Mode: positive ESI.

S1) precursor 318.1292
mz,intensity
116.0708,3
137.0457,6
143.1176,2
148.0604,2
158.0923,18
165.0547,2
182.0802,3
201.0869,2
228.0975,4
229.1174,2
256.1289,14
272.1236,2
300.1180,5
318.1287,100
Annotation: Low-mass fragments fit 158.0923 C6H12N3O2+, 137.0457 C5H5N4O+, 116.0708 C5H10NO2+. RT 0.7 min.

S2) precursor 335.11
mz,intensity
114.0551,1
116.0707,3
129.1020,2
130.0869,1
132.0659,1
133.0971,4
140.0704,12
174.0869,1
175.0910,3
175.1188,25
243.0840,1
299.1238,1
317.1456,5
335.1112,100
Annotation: Low-mass fragments fit 140.0704 C7H10NO2+, 133.0971 C5H13N2O2+, 116.0707 C5H10NO2+. RT 0.6 min.

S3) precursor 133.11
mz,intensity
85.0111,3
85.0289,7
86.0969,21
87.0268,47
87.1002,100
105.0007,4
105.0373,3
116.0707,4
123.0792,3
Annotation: Low-mass fragments fit 86.0969 C5H12N+. RT 0.6 min.

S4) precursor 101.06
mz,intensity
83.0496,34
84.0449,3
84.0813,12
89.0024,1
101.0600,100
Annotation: Low-mass fragments fit 83.0496 C5H7O+. RT 0.6 min.

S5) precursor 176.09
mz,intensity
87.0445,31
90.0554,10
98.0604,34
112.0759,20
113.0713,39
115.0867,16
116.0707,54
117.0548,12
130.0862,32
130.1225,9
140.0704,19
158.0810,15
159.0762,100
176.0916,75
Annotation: Low-mass fragments fit 130.0862 C6H12NO2+, 116.0707 C5H10NO2+, 112.0759 C6H10NO+. RT 0.6 min.

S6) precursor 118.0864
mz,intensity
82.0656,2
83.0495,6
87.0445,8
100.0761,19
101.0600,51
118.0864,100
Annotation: Low-mass fragments fit 101.0600 C5H9O2+, 100.0761 C5H10NO+, 87.0445 C4H7O2+. RT 0.6 min.

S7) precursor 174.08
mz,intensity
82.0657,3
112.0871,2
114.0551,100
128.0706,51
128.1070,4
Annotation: No annotation. RT 0.6 min.

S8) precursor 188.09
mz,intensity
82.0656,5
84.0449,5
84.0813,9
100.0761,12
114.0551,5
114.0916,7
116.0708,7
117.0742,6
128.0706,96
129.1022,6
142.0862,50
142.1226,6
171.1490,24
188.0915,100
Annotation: Low-mass fragments fit 142.0862 C7H12NO2+, 128.0706 C6H10NO2+, 116.0708 C5H10NO2+. RT 0.6 min.

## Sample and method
Organism: Homo sapiens
Acquired on: Q Exactive
Study design: Fecal samples from participants of a citizen-science gut microbiome project (American Gut and UK gut) were analysed by mass spectrometry.
Sample: material: feces; method: Q Exactive
Data set: AMG SeedGrant
Accession: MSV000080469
